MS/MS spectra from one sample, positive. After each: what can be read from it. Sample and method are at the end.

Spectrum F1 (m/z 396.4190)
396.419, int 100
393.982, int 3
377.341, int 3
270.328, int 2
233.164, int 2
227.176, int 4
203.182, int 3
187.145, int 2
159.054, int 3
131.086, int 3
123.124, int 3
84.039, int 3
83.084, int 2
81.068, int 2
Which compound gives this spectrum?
Tentative composition C26H54NO+. A better scan would help confirm this. Elutes at 9.4 min.

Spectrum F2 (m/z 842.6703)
842.674, int 20 precursor
840.675, int 19
839.619, int 21
839.596, int 20
681.624, int 46
680.621, int 100 C42H82NO5+
675.501, int 19 C37H71O10+
663.609, int 31
662.607, int 70 C42H80NO4+
337.097, int 21
278.252, int 19
243.224, int 15
227.197, int 14
87.041, int 14
Which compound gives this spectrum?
Probably HexCer 42:2;O4, C48H91NO10, as [M+H]+. Estimated probability 0.75. Elutes at 9.4 min.

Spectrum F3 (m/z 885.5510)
885.550, int 64 precursor
883.666, int 61
882.664, int 100
679.464, int 15
621.413, int 16
608.258, int 20
607.253, int 48 C35H35N4O6+
606.255, int 22
548.237, int 30
547.233, int 58 C33H31N4O4+
262.194, int 15
233.174, int 21 C12H25O4+
175.131, int 27
117.090, int 38
Annotation?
Likely formula C55H72N4O6 ([M+H]+, ion C55H73N4O6+). Class: Tetrapyrroles and derivatives. A better scan would help confirm this. Estimated probability 0.75. Elutes at 9.4 min.
Candidates for C55H72N4O6 [M+H]+, with the chance of each: Pheophytin-b, C=Cc1c(C)c2cc3nc(c4c5[nH]c(cc6nc(cc1[nH]2)C(C=O)=C6CC)c(C)c5C(=O)C4C(=O)OC)C(CCC(=O)OCC=C(C)CCCC(C)CCCC(C)CCCC(C)C)C3C, p=0.17; C=CC1=C(C)c2cc3[nH]c(c4c5nc(cc6[nH]c(cc1n2)c(C=O)c6CC)C(C)=C5C(=O)C4C(=O)OC)C(CCC(=O)OCC=C(C)CCCC(C)CCCC(C)CCCC(C)C)C3C, p=0.09; CCC1=C(C)c2cc3[nH]c(cc4nc(c5c6[nH]c(cc1n2)c(C)c6C(O)=C5C(=O)OC)C(CCC(=O)OCC=C(C)CCCC(C)CCCC(C)CCCC(C)C)=C4C)c(C)c3C(C)=O, p=0.03; something else, p=0.71

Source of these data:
Sample origin: Homo sapiens
Mass spectrometer: maXis
Preparation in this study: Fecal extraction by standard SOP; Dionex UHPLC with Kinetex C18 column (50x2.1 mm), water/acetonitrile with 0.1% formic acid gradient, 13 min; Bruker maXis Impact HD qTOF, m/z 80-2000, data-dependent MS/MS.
Material: feces
Project: Danone fermentation study
MassIVE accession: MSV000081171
